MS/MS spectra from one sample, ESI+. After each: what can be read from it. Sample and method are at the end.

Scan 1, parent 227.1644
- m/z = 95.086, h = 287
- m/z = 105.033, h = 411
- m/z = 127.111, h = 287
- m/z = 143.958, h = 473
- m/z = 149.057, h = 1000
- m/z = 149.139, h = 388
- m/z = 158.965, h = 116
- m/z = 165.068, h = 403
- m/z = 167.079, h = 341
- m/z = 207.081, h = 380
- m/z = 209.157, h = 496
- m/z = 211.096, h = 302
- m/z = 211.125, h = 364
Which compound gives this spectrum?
Ion formula probably C13H23O3+. This ion alone may not settle the call. Some main peaks are unassigned, so the spectrum may be mixed. RT 4.0 min.

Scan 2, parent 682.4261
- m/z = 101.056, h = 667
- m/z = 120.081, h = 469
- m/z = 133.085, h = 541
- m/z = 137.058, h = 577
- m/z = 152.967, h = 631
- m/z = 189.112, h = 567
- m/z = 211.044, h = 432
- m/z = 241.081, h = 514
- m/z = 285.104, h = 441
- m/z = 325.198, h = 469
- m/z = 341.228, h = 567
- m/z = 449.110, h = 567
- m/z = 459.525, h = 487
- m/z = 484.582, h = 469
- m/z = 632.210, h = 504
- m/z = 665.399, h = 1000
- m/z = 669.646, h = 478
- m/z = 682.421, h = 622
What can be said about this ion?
Losses from the precursor: NH3 to 665.399. Small ions: 120.081 C8H10N+. Possible markers: 120.081 (phenylalanine immonium). No confident formula. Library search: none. RT 3.0 min.

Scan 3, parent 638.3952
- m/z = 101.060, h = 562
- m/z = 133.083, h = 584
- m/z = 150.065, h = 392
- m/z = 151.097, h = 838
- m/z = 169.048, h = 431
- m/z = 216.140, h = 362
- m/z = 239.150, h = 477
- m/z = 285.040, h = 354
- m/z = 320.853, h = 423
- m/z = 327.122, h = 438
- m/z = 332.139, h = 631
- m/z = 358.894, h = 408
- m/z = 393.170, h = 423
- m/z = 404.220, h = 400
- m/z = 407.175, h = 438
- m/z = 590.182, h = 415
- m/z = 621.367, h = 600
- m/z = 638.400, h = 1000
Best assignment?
Losses from the precursor: NH3 to 621.367. No confident formula. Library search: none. RT 2.9 min.

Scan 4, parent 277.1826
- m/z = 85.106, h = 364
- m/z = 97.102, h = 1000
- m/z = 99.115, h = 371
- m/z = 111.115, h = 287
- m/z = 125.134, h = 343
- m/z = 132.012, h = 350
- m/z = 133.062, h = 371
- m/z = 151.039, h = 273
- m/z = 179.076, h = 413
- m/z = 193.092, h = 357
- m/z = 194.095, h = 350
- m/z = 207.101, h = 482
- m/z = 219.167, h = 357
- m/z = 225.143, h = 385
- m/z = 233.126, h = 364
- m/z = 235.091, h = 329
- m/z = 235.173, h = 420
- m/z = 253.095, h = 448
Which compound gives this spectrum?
Losses from the precursor: C2H2O to 235.173. Small ions: 125.134 C9H17+, 97.102 C7H13+. No confident formula. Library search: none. RT 5.1 min.

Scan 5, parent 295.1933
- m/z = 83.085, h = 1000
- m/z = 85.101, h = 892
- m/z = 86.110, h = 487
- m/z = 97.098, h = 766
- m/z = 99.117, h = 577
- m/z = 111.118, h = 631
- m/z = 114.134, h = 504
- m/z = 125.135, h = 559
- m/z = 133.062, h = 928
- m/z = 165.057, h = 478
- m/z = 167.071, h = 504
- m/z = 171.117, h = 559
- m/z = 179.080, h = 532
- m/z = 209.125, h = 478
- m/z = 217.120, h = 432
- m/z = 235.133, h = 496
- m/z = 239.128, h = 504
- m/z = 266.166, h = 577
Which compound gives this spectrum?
Small ions: 111.118 C8H15+, 99.117 C7H15+, 85.101 C6H13+, 83.085 C6H11+. No confident formula. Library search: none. RT 5.1 min.

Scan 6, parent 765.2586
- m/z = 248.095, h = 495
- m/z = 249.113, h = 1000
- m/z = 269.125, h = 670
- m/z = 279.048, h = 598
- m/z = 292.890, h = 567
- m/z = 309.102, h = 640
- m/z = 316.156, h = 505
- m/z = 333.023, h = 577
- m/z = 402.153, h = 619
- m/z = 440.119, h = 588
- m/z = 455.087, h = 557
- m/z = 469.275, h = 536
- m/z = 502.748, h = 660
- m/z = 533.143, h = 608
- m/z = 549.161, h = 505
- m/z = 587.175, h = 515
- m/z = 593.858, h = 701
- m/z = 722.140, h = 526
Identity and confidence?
Likely Eleutheroside E, COc1cc(C2OCC3C(c4cc(OC)c(OC5OC(CO)C(O)C(O)C5O)c(OC)c4)OCC23)cc(OC)c1OC1OC(CO)C(O)C(O)C1O or a close isomer (C34H46O18, [M+Na]+). This ion alone may not settle the call. Estimated probability 0.79. RT 2.8 min.
Fragment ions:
249.113: C14H17O4+
455.087: C12H23O18+
533.143: C20H30NaO15+

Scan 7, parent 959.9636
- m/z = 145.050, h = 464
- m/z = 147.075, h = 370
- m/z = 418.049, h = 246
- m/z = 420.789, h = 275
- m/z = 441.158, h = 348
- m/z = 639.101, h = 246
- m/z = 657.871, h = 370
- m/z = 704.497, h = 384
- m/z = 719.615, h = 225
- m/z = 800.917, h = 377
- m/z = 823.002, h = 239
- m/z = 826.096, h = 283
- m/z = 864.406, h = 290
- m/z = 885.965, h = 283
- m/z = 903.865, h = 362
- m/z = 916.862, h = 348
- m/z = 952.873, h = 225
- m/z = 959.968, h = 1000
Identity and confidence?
Losses from the precursor: C2H2O3 to 885.965. Small ions: 147.075 C5H11N2O3+. No confident formula. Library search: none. RT 1.9 min.

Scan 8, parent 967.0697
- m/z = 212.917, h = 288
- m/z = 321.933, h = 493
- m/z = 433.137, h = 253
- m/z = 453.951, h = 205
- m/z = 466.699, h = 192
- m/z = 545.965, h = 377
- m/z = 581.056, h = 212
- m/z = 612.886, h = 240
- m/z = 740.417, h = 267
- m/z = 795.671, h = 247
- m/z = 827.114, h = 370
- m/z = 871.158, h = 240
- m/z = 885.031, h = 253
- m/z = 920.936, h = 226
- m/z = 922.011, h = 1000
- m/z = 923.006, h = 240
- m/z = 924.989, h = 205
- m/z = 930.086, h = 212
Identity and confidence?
Losses from the precursor: C2H7N to 922.011. No confident formula. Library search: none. RT 1.3 min.

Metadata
Organism or sample type: Homo sapiens
Mass spectrometer: maXis
Method: C18 positive ESI, maXis Q-TOF
Treatment: personal products resumed
Material: skin swab, Arm
Time: week 9
Clinical group: healthy
Study: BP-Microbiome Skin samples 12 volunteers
